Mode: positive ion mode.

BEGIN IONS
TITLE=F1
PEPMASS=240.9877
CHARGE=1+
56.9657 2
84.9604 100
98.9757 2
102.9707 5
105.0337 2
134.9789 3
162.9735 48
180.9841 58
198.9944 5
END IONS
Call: Reads as inorganic or metal-containing ion. RT = 154 s

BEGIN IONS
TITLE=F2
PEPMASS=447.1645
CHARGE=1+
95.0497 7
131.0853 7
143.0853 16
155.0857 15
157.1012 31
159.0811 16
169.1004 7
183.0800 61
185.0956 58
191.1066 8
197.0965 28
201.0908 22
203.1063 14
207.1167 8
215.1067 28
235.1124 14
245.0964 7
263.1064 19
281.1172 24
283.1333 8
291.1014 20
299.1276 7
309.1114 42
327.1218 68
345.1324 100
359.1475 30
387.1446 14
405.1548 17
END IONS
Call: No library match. Formula candidates: C22H24N4NaO5+ (score 0.08, explains 100%). Precursor loses C2H2O to 405.1548, C2H4O2 to 387.1446. Low-mass fragments fit 157.1012 C12H13+, 155.0857 C12H11+, 143.0853 C11H11+, 131.0853 C10H11+, 95.0497 C6H7O+. RT = 154 s

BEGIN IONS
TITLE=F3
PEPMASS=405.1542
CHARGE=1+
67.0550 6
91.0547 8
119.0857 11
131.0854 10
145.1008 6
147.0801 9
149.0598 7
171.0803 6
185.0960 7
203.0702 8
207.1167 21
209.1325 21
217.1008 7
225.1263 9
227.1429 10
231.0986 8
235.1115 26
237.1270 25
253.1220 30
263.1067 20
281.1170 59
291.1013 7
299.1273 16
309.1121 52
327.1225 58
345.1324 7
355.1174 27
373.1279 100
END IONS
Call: Ion C21H25O8+, likely [M+H]+ of C21H24O8; structure open. RT = 156 s.
Peak formulas, by exact mass: m/z 373.1279 C20H21O7+ loss of CH4O | m/z 355.1174 C20H19O6+ loss of CH6O2 | m/z 327.1225 C19H19O5+ loss of C2H6O3 | m/z 309.1121 C19H17O4+ loss of C2H8O4 | m/z 299.1273 C18H19O4+ loss of C3H6O4 | m/z 291.1013 C19H15O3+ loss of C2H10O5 | m/z 281.1170 C18H17O3+ loss of C3H8O5 | m/z 263.1067 C18H15O2+ loss of C3H10O6 | m/z 253.1220 C17H17O2+ loss of C4H8O6 | m/z 235.1115 C17H15O+ loss of C4H10O7 | m/z 227.1429 C16H19O+ loss of C5H6O7 | m/z 209.1325 C16H17+ loss of C5H8O8 | m/z 207.1167 C16H15+ loss of C5H10O8 | m/z 203.0702 C12H11O3+ | m/z 185.0960 C13H13O+ | m/z 171.0803 C12H11O+ | m/z 149.0598 C9H9O2+ | m/z 147.0801 C10H11O+ | m/z 145.1008 C11H13+ | m/z 131.0854 C10H11+ | m/z 119.0857 C9H11+ | m/z 91.0547 C7H7+ | m/z 67.0550 C5H7+

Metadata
Organism or sample type: Croton meridionalis
MS platform: Q Exactive
Method: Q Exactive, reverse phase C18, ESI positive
Material: leaves
Extract: ethyl acetate (100%)
Study: sdiv ecometabolomics toydataset
Tags: ecometabolomics
Repository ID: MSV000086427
